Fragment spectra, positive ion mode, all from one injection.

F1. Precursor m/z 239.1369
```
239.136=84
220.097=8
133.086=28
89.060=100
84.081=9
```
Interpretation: Ion formula probably C10H20N2NaO3+. This ion alone may not settle the call. Elutes at 2.0 min.
Fragment ions: 84.081 = C5H10N+ | 89.060 = C4H9O2+ | 133.086 = C6H13O3+ | 239.136 = C10H20N2NaO3+ precursor

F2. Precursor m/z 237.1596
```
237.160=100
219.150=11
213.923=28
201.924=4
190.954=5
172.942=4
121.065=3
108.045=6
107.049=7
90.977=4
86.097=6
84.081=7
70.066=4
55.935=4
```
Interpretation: Ion formula probably C13H21N2O2+. Elutes at 2.0 min.

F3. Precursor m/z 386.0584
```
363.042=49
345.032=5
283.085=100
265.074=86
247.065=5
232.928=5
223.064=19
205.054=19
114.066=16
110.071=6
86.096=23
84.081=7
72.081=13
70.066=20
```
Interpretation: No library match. Formula: undetermined. Fragments with one fitting formula: 114.066 C4H8N3O+, 110.071 C5H8N3+, 86.096 C5H12N+, 84.081 C5H10N+, 72.081 C4H10N+, 70.066 C4H8N+. Commonly read as 86.096 (leucine or isoleucine immonium), 70.066 (proline immonium), though other structures fit. Elutes at 2.1 min.
